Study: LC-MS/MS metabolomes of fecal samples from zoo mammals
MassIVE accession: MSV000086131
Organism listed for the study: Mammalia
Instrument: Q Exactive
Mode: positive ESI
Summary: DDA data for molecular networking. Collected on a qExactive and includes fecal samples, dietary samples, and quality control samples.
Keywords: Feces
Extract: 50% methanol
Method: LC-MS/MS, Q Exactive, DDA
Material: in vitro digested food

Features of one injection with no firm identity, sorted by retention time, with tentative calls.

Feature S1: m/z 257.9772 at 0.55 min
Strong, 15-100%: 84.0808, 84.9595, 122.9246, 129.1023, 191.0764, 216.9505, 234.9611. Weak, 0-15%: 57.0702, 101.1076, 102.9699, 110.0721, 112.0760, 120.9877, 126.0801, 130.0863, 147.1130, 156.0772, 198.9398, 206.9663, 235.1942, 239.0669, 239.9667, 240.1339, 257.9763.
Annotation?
Likely inorganic or metal-containing ion. A better scan would help confirm this. Estimated probability 0.78.

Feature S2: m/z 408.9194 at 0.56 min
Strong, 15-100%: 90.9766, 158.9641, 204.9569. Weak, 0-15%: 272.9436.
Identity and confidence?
Likely inorganic or metal-containing ion. Estimated probability 0.80.

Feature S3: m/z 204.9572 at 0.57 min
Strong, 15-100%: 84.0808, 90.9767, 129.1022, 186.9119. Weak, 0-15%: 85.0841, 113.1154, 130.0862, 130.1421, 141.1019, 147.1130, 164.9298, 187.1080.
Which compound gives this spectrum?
No confident match or formula.

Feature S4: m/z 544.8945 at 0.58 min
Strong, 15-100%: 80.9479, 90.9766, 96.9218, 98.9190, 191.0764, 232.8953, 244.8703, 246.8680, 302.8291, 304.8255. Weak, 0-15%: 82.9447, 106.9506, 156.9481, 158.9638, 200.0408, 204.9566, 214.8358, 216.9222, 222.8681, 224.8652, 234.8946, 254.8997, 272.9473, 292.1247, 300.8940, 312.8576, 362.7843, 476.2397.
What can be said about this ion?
Likely inorganic or metal-containing ion. Estimated probability 0.80.

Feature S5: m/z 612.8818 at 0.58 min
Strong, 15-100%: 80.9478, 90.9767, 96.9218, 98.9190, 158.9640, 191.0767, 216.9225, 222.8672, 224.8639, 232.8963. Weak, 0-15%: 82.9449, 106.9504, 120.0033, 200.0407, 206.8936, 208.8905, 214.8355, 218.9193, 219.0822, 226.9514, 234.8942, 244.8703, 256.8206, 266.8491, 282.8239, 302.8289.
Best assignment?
Likely inorganic or metal-containing ion. Estimated probability 0.80.

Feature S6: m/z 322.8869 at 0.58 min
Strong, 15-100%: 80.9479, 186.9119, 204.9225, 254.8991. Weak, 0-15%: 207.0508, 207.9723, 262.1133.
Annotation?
Likely inorganic or metal-containing ion. Estimated probability 0.80.

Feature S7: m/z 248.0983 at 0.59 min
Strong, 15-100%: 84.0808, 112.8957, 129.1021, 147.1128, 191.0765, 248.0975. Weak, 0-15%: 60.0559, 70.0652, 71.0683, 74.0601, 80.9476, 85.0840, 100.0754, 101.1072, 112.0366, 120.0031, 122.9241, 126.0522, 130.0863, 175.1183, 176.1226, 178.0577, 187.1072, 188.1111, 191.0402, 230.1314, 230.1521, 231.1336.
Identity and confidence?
Not annotated.

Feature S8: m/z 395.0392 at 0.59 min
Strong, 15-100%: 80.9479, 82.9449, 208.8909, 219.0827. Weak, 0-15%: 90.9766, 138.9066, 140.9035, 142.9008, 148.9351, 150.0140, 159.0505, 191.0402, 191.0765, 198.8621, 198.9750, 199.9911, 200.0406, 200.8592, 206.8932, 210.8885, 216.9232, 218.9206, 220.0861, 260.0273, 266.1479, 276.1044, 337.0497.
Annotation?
Likely inorganic or metal-containing ion. Estimated probability 0.80.

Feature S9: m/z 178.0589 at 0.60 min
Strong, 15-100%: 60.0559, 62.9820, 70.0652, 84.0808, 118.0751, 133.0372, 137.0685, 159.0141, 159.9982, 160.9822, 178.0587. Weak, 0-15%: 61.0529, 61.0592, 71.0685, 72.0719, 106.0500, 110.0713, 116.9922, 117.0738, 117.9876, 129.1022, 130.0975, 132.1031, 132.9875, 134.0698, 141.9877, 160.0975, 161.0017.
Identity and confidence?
Tentative composition C6H9N3NaO2+.

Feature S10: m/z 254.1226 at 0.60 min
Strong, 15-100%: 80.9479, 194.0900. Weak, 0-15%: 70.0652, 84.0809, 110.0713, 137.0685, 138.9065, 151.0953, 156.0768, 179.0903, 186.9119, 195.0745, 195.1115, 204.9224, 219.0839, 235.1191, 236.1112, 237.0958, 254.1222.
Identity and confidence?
Tentative composition C8H17N5NaO3+. Another ion of the same compound would help confirm this. Much of the strong signal is not assigned to this ion.

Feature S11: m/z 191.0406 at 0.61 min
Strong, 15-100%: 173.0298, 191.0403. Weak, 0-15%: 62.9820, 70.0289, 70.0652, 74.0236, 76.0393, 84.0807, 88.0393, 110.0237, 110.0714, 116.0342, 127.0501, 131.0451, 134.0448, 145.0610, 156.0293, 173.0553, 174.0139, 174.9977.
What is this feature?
Mass differences fit NH3 to 174.0139, H2O to 173.0298. Small ions: 127.0501 C5H7N2O2+, 116.0342 C4H6NO3+.

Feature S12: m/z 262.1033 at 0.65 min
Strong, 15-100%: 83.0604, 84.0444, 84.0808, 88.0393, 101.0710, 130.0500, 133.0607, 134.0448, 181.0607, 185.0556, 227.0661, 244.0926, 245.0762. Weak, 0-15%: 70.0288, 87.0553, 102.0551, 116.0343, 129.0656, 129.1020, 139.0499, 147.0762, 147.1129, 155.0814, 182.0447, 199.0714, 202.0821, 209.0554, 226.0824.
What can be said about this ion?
[M+H]+ of C9H15N3O6; a weak lead is Gln-Asp, NC(=O)CCC(N)C(=O)NC(CC(=O)O)C(=O)O or something close to it. Class: Carboxylic acids and derivatives. Estimated probability 0.51.
Possible structures for C9H15N3O6 [M+H]+ (probability): 51% Gln-Asp, NC(=O)CCC(N)C(=O)NC(CC(=O)O)C(=O)O; 4% aspartylglutamine, NC(=O)CCC(NC(=O)C(N)CC(=O)O)C(=O)O; 3% glu-asn, NC(=O)CC(NC(=O)C(N)CCC(=O)O)C(=O)O; 42% something else
Peak assignments: 83.0604 = C4H7N2+; 84.0444 = C4H6NO+; 84.0808 = C5H10N+; 88.0393 = C3H6NO2+; 101.0710 = C4H9N2O+; 102.0551 = C4H8NO2+; 116.0343 = C4H6NO3+; 129.0656 = C5H9N2O2+; 129.1020 = C6H13N2O+; 130.0500 = C5H8NO3+; 133.0607 = C4H9N2O3+; 134.0448 = C4H8NO4+; 147.0762 = C5H11N2O3+; 181.0607 = C8H9N2O3+ (loss of CH7NO3); 182.0447 = C8H8NO4+ (loss of CH8N2O2); 185.0556 = C7H9N2O4+ (loss of C2H7NO2); 199.0714 = C8H11N2O4+ (loss of CH5NO2); 209.0554 = C9H9N2O4+ (loss of 2 H2O + NH3); 227.0661 = C9H11N2O5+ (loss of H2O + NH3); 244.0926 = C9H14N3O5+ (loss of H2O); 245.0762 = C9H13N2O6+ (loss of NH3)

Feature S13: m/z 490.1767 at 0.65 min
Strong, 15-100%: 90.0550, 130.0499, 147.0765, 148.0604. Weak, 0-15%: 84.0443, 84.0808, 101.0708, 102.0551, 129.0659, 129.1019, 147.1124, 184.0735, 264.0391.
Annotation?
Ranked ion formulas (unconfirmed): C25H29N3NaO4S+ (92% of fragment height). Small ions: 148.0604 C5H10NO4+, 147.0765 C5H11N2O3+, 130.0499 C5H8NO3+, 129.1019 C6H13N2O+, 102.0551 C4H8NO2+, 101.0708 C4H9N2O+, 90.0550 C3H8NO2+, 84.0808 C5H10N+, 84.0443 C4H6NO+.

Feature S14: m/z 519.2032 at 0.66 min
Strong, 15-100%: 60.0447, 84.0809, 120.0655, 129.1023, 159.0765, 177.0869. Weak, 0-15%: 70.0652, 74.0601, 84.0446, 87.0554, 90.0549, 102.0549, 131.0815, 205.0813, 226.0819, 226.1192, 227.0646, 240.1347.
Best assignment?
Ranked ion formulas (unconfirmed): C18H35N2O15+ (95% of fragment height). Small ions: 159.0765 C6H11N2O3+, 131.0815 C5H11N2O2+, 129.1023 C6H13N2O+, 120.0655 C4H10NO3+, 102.0549 C4H8NO2+, 90.0549 C3H8NO2+, 84.0809 C5H10N+, 74.0601 C3H8NO+, 60.0447 C2H6NO+. Often a marker: 84.0809 (lysine or pipecolate immonium); isomers are possible.

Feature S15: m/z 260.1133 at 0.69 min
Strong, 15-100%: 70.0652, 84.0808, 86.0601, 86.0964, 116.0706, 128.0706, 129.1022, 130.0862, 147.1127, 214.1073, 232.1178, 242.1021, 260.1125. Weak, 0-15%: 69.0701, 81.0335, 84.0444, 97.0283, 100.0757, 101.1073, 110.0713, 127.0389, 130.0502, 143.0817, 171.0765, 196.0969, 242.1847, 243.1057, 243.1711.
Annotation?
Ion C11H18NO6+, likely [M+H]+ of C11H17NO6; structure open. A better scan would help confirm this. Estimated probability 0.76.
Peak assignments: 70.0652 = C4H8N+; 84.0444 = C4H6NO+; 84.0808 = C5H10N+; 86.0601 = C4H8NO+; 86.0964 = C5H12N+; 97.0283 = C5H5O2+; 100.0757 = C5H10NO+; 116.0706 = C5H10NO2+; 128.0706 = C6H10NO2+; 130.0502 = C5H8NO3+; 130.0862 = C6H12NO2+; 196.0969 = C10H14NO3+ (loss of CH2O2 + H2O); 214.1073 = C10H16NO4+ (loss of CH2O2); 232.1178 = C10H18NO5+ (loss of CO); 242.1021 = C11H16NO5+ (loss of H2O); 260.1125 = C11H18NO6+ (precursor)

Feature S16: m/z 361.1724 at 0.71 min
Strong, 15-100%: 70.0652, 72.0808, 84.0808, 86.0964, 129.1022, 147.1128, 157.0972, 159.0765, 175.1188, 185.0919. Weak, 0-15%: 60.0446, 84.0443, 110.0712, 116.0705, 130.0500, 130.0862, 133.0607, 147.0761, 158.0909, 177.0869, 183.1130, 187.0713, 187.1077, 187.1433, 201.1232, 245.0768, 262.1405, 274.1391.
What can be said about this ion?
Ion C14H25N4O7+, likely [M+H]+ of C14H24N4O7; structure open. Class: Polypeptides. Estimated probability 0.88.
Peak assignments: 60.0446 = C2H6NO+; 70.0652 = C4H8N+; 72.0808 = C4H10N+; 84.0443 = C4H6NO+; 84.0808 = C5H10N+; 86.0964 = C5H12N+; 110.0712 = C5H8N3+; 116.0705 = C5H10NO2+; 129.1022 = C6H13N2O+; 130.0500 = C5H8NO3+; 130.0862 = C6H12NO2+; 133.0607 = C4H9N2O3+; 147.0761 = C5H11N2O3+; 147.1128 = C6H15N2O2+; 157.0972 = C7H13N2O2+; 159.0765 = C6H11N2O3+; 175.1188 = C6H15N4O2+; 177.0869 = C6H13N2O4+; 183.1130 = C9H15N2O2+; 185.0919 = C8H13N2O3+; 187.0713 = C7H11N2O4+; 187.1077 = C8H15N2O3+; 187.1433 = C9H19N2O2+; 201.1232 = C9H17N2O3+; 245.0768 = C9H13N2O6+; 262.1405 = C10H20N3O5+ (loss of C4H5NO2); 274.1391 = C11H20N3O5+ (loss of C3H5NO2)

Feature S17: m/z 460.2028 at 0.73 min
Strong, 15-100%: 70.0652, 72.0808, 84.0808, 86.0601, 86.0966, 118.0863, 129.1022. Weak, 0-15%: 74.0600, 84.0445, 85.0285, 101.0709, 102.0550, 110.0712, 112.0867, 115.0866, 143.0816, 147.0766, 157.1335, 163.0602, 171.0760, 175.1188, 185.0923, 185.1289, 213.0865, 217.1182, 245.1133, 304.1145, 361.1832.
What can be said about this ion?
Small ions: 171.0760 C7H11N2O3+, 129.1022 C6H13N2O+, 118.0863 C5H12NO2+, 112.0867 C5H10N3+, 110.0712 C5H8N3+, 102.0550 C4H8NO2+, 86.0966 C5H12N+, 86.0601 C4H8NO+, 84.0808 C5H10N+, 84.0445 C4H6NO+, 74.0600 C3H8NO+, 72.0808 C4H10N+, 70.0652 C4H8N+. Often a marker: 86.0966 (leucine or isoleucine immonium), 84.0808 (lysine or pipecolate immonium), 70.0652 (proline immonium); isomers are possible.

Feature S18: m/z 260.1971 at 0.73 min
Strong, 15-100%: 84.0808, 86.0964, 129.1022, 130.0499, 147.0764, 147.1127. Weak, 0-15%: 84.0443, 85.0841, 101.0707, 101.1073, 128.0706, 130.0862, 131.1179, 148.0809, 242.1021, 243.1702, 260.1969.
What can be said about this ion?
[M+H]+ of C12H25N3O3; probably H-Lys-Leu-OH, CC(C)CC(NC(=O)C(N)CCCCN)C(=O)O or a near isomer. Class: Carboxylic acids and derivatives. Estimated probability 0.76.
Possible structures for C12H25N3O3 [M+H]+ (probability): 9% Lysyl-Isoleucine, CCC(C)C(NC(=O)C(N)CCCCN)C(=O)O; 5% isoleucyl-lysine, CCC(C)C(N)C(=O)NC(CCCCN)C(=O)O; 5% H-Lys-Leu-OH, CC(C)CC(NC(=O)C(N)CCCCN)C(=O)O; 3% 6-amino-2-(2-aminohexanoylamino)hexanoic acid, CCCCC(N)C(=O)NC(CCCCN)C(=O)O; 78% something else
Peak assignments: 84.0808 = C5H10N+; 86.0964 = C5H12N+; 101.1073 = C5H13N2+; 129.1022 = C6H13N2O+; 130.0499 = C5H8NO3+; 130.0862 = C6H12NO2+; 147.0764 = C5H11N2O3+; 147.1127 = C6H15N2O2+; 243.1702 = C12H23N2O3+ (loss of NH3); 260.1969 = C12H26N3O3+ (precursor)

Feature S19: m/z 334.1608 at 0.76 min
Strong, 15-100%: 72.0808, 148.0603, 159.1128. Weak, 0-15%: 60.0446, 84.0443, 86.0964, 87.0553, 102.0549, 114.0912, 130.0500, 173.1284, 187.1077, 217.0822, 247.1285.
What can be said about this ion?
[M+H]+ of C13H23N3O7; a weak lead is Ser-Val-Glu, CC(C)C(NC(=O)C(N)CO)C(=O)NC(CCC(=O)O)C(=O)O or something close to it. Class: Polypeptides. Estimated probability 0.55.
Possible structures for C13H23N3O7 [M+H]+ (probability): 55% Ser-Val-Glu, CC(C)C(NC(=O)C(N)CO)C(=O)NC(CCC(=O)O)C(=O)O; 3% Val-Ser-Glu, CC(C)C(N)C(=O)NC(CO)C(=O)NC(CCC(=O)O)C(=O)O; 42% something else
Peak assignments: 72.0808 = C4H10N+; 86.0964 = C5H12N+; 87.0553 = C3H7N2O+; 130.0500 = C5H8NO3+; 148.0603 = C5H10NO4+; 159.1128 = C7H15N2O2+; 187.1077 = C8H15N2O3+
